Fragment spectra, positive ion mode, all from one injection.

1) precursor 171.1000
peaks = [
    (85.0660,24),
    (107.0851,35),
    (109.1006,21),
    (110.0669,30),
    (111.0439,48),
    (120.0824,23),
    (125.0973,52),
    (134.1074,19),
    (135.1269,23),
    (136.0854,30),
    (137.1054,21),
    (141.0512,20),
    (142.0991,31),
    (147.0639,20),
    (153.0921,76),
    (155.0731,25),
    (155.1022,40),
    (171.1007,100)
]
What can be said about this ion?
Fragments with one fitting formula: 109.1006 C8H13+, 107.0851 C8H11+. Retention 147 s.

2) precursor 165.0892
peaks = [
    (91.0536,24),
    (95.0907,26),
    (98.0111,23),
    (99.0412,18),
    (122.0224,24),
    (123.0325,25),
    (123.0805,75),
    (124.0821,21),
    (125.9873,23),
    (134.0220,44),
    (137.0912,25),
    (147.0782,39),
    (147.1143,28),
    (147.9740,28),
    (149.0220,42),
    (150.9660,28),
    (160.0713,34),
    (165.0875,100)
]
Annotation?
Best ion formula, uncertain: C8H14NaO2+. This scan alone may not settle the call. Some main peaks are unassigned, so the spectrum may be mixed. Retention 140 s.

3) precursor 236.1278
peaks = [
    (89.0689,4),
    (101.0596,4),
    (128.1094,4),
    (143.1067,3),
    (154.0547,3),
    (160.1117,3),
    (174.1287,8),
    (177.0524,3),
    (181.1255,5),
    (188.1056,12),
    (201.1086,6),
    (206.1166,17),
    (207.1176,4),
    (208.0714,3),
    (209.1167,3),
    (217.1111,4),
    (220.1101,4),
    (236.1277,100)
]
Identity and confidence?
Best ion formula, uncertain: C13H18NO3+. Retention 142 s.

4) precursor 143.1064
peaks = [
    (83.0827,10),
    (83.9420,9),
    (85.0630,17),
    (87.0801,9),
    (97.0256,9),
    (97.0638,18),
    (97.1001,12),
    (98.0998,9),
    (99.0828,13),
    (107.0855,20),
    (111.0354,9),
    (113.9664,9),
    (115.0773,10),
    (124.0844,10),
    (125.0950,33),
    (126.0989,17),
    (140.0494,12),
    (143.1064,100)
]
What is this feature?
Ion C8H15O2+, likely [M+H]+ of C8H14O2; structure open. Retention 142 s.

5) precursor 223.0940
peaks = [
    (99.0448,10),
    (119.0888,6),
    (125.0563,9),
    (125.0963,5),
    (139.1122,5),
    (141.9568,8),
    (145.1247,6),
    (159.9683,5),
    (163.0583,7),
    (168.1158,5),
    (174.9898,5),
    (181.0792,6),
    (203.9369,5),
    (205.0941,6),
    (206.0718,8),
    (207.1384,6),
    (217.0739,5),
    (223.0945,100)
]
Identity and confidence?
Best ion formula, uncertain: C10H16NaO4+. This scan alone may not settle the call. Retention 138 s.

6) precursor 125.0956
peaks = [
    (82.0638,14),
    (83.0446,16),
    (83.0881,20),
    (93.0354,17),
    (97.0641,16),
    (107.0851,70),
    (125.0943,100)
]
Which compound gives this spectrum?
Precursor loses H2O to 107.0851, C2H4 to 97.0641. Fragments with one fitting formula: 107.0851 C8H11+. Retention 146 s.

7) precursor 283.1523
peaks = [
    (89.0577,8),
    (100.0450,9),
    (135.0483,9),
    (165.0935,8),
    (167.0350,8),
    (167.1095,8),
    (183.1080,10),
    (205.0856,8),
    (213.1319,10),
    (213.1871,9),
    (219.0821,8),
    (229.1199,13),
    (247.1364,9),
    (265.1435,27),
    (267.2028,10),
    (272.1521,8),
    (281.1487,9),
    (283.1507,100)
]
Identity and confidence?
Precursor loses 3 H2O to 229.1199. Retention 146 s.

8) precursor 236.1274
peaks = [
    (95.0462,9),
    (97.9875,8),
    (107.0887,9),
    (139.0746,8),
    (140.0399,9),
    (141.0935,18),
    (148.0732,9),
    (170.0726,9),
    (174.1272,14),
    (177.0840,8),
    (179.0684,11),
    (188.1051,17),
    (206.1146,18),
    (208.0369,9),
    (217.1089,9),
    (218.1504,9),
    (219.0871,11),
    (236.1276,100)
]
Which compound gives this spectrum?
Best ion formula, uncertain: C13H18NO3+. This scan alone may not settle the call. Retention 139 s.

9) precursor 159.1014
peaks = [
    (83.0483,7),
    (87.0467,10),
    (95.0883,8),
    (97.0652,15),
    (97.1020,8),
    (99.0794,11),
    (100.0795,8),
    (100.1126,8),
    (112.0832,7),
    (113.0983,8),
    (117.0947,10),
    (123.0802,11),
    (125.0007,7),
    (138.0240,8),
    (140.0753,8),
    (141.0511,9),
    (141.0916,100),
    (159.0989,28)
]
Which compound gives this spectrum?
Ion C8H15O3+, likely [M+H]+ of C8H14O3; structure open. This scan alone may not settle the call. Confidence 0.72. Retention 145 s.
Peak assignments: 141.0916 C8H13O2+ (loss of H2O); 123.0802 C8H11O+ (loss of 2 H2O); 99.0794 C6H11O+ (loss of C2H4O2); 97.1020 C7H13+ (loss of CH2O3); 97.0652 C6H9O+ (loss of C2H6O2); 83.0483 C5H7O+ (loss of C3H8O2)

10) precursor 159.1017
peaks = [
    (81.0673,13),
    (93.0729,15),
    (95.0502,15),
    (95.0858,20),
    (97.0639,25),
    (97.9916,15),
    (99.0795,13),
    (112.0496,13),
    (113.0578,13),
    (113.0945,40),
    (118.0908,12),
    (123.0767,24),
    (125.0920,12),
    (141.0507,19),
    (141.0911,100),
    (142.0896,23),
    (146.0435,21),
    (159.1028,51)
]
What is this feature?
The ion is C8H15O3+. Retention 147 s.

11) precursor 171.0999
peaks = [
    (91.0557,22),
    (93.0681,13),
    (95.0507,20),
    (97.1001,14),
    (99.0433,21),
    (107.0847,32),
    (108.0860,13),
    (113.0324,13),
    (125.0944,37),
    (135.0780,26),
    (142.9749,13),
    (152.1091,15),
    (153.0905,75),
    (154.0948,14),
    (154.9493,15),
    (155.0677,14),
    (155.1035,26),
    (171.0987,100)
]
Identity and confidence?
Precursor loses 2 H2O to 135.0780, CH2O2 to 125.0944, CH2O2 + H2O to 107.0847, C2H2O3 to 97.1001. Fragments with one fitting formula: 97.1001 C7H13+. Retention 148 s.

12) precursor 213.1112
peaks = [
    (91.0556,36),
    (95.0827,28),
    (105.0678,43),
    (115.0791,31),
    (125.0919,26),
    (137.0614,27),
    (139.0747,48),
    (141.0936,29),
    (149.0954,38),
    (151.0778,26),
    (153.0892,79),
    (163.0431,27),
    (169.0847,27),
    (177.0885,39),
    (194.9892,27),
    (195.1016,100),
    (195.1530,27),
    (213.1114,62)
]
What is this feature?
The ion is C11H17O4+. This scan alone may not settle the call. Some main peaks are unassigned, so the spectrum may be mixed. Retention 144 s.

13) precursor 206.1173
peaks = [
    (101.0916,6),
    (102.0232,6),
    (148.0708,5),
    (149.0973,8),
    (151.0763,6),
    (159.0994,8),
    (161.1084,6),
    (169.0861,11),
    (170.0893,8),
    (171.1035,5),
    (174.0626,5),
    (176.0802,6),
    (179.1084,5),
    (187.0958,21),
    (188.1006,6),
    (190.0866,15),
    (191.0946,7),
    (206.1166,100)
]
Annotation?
Best ion formula, uncertain: C12H16NO2+. Retention 141 s.

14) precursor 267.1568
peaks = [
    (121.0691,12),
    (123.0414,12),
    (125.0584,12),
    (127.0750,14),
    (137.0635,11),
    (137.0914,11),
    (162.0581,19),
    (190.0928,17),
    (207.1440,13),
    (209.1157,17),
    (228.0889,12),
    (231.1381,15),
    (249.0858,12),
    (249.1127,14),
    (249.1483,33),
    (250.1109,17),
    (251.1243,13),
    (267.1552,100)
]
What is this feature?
Best ion formula, uncertain: C13H24NaO4+. This spectrum alone may not be enough to confirm it. Retention 148 s.

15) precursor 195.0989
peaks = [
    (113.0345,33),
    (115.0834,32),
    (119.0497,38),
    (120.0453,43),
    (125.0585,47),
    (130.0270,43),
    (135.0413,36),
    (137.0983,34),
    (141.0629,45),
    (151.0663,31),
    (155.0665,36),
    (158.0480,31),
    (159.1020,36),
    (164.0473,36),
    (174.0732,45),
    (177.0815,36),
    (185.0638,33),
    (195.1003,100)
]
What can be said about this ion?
Best ion formula, uncertain: C9H16NaO3+. This scan alone may not settle the call. Some main peaks are unassigned, so the spectrum may be mixed. Retention 137 s.

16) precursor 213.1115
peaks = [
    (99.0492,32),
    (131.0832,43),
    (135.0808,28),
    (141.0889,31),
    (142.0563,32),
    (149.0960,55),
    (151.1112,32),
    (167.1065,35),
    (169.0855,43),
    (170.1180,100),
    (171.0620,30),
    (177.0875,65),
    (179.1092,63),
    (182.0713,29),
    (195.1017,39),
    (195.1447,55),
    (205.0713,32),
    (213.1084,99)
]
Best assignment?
Precursor loses H2O to 195.1017, CH2O2 to 167.1065, CH2O2 + H2O to 149.0960. Fragments with one fitting formula: 135.0808 C9H11O+. Retention 145 s.

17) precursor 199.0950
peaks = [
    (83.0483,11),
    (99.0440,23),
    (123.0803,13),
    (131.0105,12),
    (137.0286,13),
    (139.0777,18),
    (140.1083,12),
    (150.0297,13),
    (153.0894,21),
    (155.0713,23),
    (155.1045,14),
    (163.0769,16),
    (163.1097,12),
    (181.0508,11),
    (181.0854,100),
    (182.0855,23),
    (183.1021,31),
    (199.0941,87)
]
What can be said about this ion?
Best ion formula, uncertain: C8H16NaO4+. This scan alone may not settle the call. Retention 146 s.

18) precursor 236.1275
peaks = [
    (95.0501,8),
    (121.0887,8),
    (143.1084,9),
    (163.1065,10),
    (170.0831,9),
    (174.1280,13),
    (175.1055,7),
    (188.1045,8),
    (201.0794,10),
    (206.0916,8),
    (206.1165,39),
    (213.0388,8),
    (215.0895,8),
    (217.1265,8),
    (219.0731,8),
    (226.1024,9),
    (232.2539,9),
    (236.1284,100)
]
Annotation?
Best ion formula, uncertain: C13H18NO3+. This scan alone may not settle the call. Retention 141 s.

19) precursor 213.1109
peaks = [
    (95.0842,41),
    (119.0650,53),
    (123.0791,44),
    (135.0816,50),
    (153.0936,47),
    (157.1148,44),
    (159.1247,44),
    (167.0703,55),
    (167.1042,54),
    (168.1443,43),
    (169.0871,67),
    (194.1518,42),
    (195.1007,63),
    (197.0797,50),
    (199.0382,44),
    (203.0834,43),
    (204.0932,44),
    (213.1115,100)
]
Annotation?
Best ion formula, uncertain: C11H17O4+. This scan alone may not settle the call. Retention 147 s.

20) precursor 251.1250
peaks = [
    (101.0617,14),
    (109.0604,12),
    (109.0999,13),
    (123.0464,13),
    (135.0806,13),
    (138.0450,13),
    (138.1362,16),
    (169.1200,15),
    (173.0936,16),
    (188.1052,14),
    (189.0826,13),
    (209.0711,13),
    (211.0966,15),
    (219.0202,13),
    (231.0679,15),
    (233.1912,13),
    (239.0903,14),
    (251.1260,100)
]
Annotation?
Best ion formula, uncertain: C12H20NaO4+. This scan alone may not settle the call. Retention 138 s.

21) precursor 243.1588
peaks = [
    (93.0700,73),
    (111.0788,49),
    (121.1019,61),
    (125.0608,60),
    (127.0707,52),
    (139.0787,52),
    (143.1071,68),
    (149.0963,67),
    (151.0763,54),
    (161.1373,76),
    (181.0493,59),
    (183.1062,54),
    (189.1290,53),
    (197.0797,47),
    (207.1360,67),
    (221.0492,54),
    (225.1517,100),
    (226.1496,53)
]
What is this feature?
Best ion formula, uncertain: C13H23O4+. Some main peaks are unassigned, so the spectrum may be mixed. Retention 147 s.

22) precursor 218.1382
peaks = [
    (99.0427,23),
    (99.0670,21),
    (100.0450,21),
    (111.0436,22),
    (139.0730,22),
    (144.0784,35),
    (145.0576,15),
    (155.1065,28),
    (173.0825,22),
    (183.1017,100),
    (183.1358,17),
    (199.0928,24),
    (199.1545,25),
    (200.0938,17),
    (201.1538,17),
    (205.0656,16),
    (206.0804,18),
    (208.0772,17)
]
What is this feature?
Best ion formula, uncertain: C10H20NO4+. Some main peaks are unassigned, so the spectrum may be mixed. Retention 144 s.

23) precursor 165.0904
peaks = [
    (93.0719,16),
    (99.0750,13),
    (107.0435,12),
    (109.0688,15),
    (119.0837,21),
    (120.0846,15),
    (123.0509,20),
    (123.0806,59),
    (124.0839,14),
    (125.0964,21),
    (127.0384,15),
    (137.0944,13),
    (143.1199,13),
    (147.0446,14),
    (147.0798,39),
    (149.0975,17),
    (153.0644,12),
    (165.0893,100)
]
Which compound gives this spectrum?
Precursor loses H2O to 147.0798, CO to 137.0944, C2H2O to 123.0806, CH2O2 to 119.0837. Fragments with one fitting formula: 125.0964 C8H13O+. Tentative formulas, best first: C10H13O2+ 0.31. Retention 147 s.

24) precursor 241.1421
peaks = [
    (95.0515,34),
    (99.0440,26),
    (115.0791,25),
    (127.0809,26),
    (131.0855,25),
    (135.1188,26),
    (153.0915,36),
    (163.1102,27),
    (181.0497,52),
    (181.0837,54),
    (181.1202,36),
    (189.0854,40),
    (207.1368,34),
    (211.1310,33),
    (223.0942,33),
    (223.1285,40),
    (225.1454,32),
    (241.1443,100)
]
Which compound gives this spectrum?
Best ion formula, uncertain: C13H21O4+. This scan alone may not settle the call. Some main peaks are unassigned, so the spectrum may be mixed. Retention 145 s.

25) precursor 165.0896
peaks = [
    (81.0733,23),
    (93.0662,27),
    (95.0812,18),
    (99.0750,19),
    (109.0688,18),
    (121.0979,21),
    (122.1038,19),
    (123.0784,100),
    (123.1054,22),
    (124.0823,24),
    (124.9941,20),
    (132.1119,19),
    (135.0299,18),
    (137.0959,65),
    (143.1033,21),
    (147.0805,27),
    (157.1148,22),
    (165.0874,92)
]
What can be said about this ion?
Best ion formula, uncertain: C8H14NaO2+. This scan alone may not settle the call. Retention 148 s.

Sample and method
Listed for the study as a whole: Homo sapiens, environmental samples
MS platform: maXis
Preparation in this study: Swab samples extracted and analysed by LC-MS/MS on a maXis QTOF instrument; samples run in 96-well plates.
Sample: material: house floor surface
Data set: Amazon skin and environmental samples
Accession: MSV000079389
